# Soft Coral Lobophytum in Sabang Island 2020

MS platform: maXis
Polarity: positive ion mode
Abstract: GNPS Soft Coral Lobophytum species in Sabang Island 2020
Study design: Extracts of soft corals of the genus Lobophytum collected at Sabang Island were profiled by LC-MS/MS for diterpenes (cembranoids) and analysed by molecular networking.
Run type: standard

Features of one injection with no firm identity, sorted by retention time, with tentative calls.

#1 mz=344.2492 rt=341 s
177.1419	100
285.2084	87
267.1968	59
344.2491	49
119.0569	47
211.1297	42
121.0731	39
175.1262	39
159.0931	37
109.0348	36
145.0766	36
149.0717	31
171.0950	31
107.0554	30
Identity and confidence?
No confident formula. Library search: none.

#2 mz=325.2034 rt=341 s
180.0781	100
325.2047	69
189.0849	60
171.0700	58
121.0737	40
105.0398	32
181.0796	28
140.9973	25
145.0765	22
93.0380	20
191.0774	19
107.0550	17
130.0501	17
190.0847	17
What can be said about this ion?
Low-mass fragments fit 145.0765 C9H9N2+. No confident formula. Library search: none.

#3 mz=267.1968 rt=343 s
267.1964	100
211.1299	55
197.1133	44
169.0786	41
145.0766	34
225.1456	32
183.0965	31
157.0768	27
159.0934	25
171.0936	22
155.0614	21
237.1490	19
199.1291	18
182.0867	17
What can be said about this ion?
No confident formula. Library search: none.

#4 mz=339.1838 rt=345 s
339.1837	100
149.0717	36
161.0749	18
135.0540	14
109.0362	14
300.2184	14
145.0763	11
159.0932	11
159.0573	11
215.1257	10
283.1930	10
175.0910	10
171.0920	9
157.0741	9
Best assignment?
Low-mass fragments fit 171.0920 C11H11N2+, 145.0763 C9H9N2+. No confident formula. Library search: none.

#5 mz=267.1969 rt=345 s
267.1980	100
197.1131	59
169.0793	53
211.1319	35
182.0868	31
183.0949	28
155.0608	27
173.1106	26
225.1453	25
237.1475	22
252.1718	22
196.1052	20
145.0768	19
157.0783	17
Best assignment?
No confident formula. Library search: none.

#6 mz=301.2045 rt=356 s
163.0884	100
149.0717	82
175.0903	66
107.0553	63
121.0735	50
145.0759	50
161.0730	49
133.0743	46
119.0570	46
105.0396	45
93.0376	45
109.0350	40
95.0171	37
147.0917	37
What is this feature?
No confident formula. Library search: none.

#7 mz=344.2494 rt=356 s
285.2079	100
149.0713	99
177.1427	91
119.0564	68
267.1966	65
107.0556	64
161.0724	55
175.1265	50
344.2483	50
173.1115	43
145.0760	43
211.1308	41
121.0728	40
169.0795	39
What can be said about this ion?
No confident formula. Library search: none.

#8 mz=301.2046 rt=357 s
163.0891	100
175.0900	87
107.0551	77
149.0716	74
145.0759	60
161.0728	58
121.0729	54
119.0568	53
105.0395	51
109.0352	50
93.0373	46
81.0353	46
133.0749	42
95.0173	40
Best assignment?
No confident formula. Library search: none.

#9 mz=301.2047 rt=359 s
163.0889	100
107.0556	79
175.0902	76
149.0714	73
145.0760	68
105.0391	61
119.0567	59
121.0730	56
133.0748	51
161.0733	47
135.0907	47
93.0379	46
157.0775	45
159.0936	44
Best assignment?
No confident formula. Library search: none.

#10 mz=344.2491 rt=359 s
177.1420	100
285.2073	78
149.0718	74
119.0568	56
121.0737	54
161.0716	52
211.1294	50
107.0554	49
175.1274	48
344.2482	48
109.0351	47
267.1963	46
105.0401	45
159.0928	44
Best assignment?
No confident formula. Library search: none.

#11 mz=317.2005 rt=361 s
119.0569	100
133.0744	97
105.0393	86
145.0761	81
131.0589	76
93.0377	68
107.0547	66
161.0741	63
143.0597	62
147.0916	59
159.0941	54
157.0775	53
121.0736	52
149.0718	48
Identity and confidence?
Low-mass fragments fit 147.0916 C9H11N2+, 145.0761 C9H9N2+. No confident formula. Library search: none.

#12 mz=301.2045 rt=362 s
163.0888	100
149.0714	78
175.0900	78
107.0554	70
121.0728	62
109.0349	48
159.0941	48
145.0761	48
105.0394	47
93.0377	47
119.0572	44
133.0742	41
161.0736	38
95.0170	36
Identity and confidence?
No confident formula. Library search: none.

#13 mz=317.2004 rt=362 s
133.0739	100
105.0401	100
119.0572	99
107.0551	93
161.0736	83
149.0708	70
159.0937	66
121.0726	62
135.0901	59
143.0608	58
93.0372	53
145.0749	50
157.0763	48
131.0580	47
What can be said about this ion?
Low-mass fragments fit 157.0763 C10H9N2+, 143.0608 C9H7N2+. No confident formula. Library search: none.

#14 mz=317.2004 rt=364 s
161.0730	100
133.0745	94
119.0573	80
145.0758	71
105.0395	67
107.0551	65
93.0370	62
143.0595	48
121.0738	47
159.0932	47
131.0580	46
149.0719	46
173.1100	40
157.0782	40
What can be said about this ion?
Low-mass fragments fit 145.0758 C9H9N2+. No confident formula. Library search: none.

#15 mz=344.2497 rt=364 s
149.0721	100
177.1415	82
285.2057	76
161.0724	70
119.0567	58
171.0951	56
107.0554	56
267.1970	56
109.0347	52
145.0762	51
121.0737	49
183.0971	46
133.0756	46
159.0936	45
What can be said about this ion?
Low-mass fragments fit 133.0756 C8H9N2+. No confident formula. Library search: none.

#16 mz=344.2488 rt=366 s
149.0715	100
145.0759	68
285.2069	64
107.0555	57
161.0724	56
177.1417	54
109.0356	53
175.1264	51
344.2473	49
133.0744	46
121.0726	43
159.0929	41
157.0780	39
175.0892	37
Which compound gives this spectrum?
No confident formula. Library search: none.

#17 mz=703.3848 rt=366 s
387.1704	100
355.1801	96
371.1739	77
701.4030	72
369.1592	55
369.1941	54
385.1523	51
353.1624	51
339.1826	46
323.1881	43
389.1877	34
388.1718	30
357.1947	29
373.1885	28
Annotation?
Formula candidates: C34H59N2O11S+ (90% of fragment height). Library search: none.

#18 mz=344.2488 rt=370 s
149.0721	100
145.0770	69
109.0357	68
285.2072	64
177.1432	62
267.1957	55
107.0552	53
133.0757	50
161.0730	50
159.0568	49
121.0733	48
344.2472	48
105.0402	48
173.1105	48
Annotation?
Low-mass fragments fit 133.0757 C8H9N2+. No confident formula. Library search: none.

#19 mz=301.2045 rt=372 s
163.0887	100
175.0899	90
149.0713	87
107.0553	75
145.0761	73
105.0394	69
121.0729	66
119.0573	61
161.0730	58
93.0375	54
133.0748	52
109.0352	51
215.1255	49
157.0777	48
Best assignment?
No confident formula. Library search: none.

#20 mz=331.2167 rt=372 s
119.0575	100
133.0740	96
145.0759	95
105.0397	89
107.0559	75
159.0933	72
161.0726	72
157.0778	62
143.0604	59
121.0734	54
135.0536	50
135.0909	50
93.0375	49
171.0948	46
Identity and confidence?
Low-mass fragments fit 145.0759 C9H9N2+, 143.0604 C9H7N2+. No confident formula. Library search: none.

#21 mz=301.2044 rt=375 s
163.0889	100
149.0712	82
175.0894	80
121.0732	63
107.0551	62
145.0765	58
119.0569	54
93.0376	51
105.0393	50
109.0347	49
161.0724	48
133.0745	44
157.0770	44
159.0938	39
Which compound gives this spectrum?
Low-mass fragments fit 145.0765 C9H9N2+. No confident formula. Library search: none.

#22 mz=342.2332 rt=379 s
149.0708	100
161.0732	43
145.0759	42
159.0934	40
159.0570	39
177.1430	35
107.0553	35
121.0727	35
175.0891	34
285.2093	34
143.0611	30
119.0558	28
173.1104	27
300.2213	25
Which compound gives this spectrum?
Precursor loses C2H2O to 300.2213. No confident formula. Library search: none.

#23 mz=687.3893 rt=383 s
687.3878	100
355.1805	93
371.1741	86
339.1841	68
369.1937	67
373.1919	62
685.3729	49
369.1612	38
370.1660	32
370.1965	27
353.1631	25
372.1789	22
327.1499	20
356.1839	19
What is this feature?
Formula candidates: C34H59N2O10S+ (94% of fragment height). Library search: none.

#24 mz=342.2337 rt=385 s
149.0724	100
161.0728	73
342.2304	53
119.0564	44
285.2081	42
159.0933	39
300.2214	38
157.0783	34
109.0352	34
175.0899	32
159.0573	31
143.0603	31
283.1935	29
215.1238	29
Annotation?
No confident formula. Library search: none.

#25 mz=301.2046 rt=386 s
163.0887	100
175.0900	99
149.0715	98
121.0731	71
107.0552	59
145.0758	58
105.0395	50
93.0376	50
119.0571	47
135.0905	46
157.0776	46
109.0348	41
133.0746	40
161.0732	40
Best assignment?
No confident formula. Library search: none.

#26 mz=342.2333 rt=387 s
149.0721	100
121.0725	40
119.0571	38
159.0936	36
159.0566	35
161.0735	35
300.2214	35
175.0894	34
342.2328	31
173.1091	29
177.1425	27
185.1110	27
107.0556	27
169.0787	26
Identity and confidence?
Precursor loses C2H2O to 300.2214. No confident formula. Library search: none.

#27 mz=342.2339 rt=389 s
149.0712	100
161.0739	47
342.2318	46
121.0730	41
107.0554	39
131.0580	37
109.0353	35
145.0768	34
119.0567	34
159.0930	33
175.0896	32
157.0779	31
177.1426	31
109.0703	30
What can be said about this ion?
No confident formula. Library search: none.

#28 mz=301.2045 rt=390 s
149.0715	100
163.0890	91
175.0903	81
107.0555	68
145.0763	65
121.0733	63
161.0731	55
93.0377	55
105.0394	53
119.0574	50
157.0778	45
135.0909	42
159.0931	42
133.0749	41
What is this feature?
Low-mass fragments fit 145.0763 C9H9N2+. No confident formula. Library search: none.

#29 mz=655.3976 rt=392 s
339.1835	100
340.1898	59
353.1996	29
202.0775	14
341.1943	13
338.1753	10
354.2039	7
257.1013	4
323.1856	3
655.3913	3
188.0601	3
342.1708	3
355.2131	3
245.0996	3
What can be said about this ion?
The ion is C40H56NaO6+.
